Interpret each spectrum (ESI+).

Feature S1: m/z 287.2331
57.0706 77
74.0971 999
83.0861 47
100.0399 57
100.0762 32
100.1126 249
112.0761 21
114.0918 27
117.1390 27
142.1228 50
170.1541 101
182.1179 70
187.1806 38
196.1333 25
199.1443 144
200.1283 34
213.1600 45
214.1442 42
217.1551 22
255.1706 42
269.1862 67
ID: Tentative composition C15H31N2O3+. RT 3.7 min.
Peaks: m/z 214.1442 C11H20NO3+ (C4H11N lost); m/z 213.1600 C11H21N2O2+ (C4H10O lost); m/z 199.1443 C10H19N2O2+ (C5H12O lost); m/z 170.1541 C10H20NO+; m/z 142.1228 C8H16NO+; m/z 100.1126 C6H14N+; m/z 100.0399 C4H6NO2+; m/z 83.0861 C6H11+; m/z 74.0971 C4H12N+; m/z 57.0706 C4H9+

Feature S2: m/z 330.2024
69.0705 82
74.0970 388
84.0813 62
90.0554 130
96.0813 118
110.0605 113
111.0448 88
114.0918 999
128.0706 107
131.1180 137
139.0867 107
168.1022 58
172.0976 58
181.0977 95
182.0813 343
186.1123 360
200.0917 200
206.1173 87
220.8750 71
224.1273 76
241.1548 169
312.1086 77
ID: Tentative composition C15H28N3O5+. RT 2.0 min.
Peaks: m/z 241.1548 C12H21N2O3+ (C3H7NO2 lost); m/z 206.1173 C12H16NO2+; m/z 200.0917 C9H14NO4+; m/z 186.1123 C9H16NO3+; m/z 182.0813 C9H12NO3+; m/z 181.0977 C9H13N2O2+; m/z 172.0976 C8H14NO3+; m/z 168.1022 C9H14NO2+; m/z 139.0867 C7H11N2O+; m/z 131.1180 C6H15N2O+; m/z 128.0706 C6H10NO2+; m/z 114.0918 C6H12NO+; m/z 111.0448 C6H7O2+; m/z 110.0605 C6H8NO+; m/z 96.0813 C6H10N+; m/z 90.0554 C3H8NO2+; m/z 84.0813 C5H10N+; m/z 74.0970 C4H12N+; m/z 69.0705 C5H9+

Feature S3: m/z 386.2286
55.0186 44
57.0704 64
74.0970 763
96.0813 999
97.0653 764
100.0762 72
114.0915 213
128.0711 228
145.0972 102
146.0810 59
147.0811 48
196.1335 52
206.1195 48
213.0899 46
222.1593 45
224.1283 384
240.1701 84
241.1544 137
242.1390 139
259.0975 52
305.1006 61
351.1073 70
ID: Tentative composition C18H32N3O6+. RT 2.5 min.
Peaks: m/z 242.1390 C12H20NO4+; m/z 224.1283 C12H18NO3+; m/z 196.1335 C11H18NO2+; m/z 147.0811 C10H11O+; m/z 146.0810 C6H12NO3+; m/z 145.0972 C6H13N2O2+; m/z 128.0711 C6H10NO2+; m/z 114.0915 C6H12NO+; m/z 100.0762 C5H10NO+; m/z 97.0653 C6H9O+; m/z 96.0813 C6H10N+; m/z 74.0970 C4H12N+; m/z 57.0704 C4H9+; m/z 55.0186 C3H3O+

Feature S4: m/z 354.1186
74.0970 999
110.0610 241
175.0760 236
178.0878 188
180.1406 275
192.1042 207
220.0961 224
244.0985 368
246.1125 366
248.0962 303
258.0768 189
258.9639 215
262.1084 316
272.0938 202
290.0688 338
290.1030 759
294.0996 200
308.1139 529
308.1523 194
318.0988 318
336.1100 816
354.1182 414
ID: Ion C16H20NO8+, likely [M+H]+ of C16H19NO8; structure open. RT 2.0 min.
Peaks: m/z 354.1182 precursor; m/z 318.0988 C16H16NO6+ (2 H2O lost); m/z 308.1139 C15H18NO6+ (CH2O2 lost); m/z 290.1030 C15H16NO5+ (CH2O2 + H2O lost); m/z 262.1084 C14H16NO4+ (C2H4O4 lost); m/z 258.0768 C14H12NO4+ (C2H8O4 lost); m/z 246.1125 C14H16NO3+; m/z 244.0985 C14H14NO3+; m/z 175.0760 C11H11O2+; m/z 110.0610 C6H8NO+; m/z 74.0970 C4H12N+

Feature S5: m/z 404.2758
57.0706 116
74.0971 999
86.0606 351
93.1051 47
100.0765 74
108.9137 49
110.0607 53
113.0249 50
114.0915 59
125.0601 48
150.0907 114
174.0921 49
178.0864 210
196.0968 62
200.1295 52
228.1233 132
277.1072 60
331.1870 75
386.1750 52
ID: Tentative composition C19H38N3O6+. Another ion of the same compound would help confirm this. RT 2.9 min.
Peaks: m/z 331.1870 C15H27N2O6+ (C4H11N lost); m/z 228.1233 C11H18NO4+; m/z 200.1295 C10H18NO3+; m/z 196.0968 C10H14NO3+; m/z 178.0864 C10H12NO2+; m/z 174.0921 C11H12NO+; m/z 125.0601 C7H9O2+; m/z 114.0915 C6H12NO+; m/z 110.0607 C6H8NO+; m/z 100.0765 C5H10NO+; m/z 86.0606 C4H8NO+; m/z 74.0971 C4H12N+; m/z 57.0706 C4H9+

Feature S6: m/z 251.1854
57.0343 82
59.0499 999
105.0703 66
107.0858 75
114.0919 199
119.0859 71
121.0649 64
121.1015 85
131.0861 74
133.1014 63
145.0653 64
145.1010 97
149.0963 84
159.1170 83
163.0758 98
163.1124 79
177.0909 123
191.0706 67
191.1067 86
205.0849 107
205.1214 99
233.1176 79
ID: Ion C12H27O5+, likely [M+H]+ of C12H26O5; structure open. RT 3.9 min.
Peaks: m/z 163.1124 C11H15O+ (CH12O4 lost); m/z 149.0963 C10H13O+; m/z 133.1014 C10H13+; m/z 131.0861 C10H11+; m/z 121.1015 C9H13+; m/z 121.0649 C8H9O+; m/z 119.0859 C9H11+; m/z 107.0858 C8H11+; m/z 105.0703 C8H9+; m/z 59.0499 C3H7O+; m/z 57.0343 C3H5O+
Chance of each structure for C12H26O5 [M+H]+: Tetrapropylene glycol, CC(O)COC(C)COC(C)COC(C)CO, p=49%; CC(O)COC(C)COCC(C)OCC(C)O, p=4%; not listed, p=47%

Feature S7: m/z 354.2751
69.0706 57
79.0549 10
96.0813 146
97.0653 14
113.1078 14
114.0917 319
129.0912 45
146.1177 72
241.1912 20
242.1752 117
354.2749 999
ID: Tentative composition C19H36N3O3+. RT 3.7 min.
Peaks: m/z 354.2749 precursor; m/z 242.1752 C13H24NO3+; m/z 241.1912 C13H25N2O2+; m/z 146.1177 C7H16NO2+; m/z 129.0912 C7H13O2+; m/z 114.0917 C6H12NO+; m/z 113.1078 C6H13N2+; m/z 97.0653 C6H9O+; m/z 96.0813 C6H10N+; m/z 69.0706 C5H9+

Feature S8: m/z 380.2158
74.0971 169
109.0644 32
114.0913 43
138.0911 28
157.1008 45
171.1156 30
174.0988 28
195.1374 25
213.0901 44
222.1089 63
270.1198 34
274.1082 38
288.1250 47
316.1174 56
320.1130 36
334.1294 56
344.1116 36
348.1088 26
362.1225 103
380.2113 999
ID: Fragments with one fitting formula: 114.0913 C6H12NO+, 74.0971 C4H12N+. RT 3.3 min.

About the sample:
Source given for the study: environmental samples
MS platform: Q Exactive HF
Preparation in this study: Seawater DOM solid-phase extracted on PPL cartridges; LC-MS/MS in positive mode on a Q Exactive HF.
Material: seawater dissolved organic matter
Setting: incubation experiment E1
Method: LC-MS/MS positive mode, Q Exactive HF
Extract: PPL solid-phase extraction
Study: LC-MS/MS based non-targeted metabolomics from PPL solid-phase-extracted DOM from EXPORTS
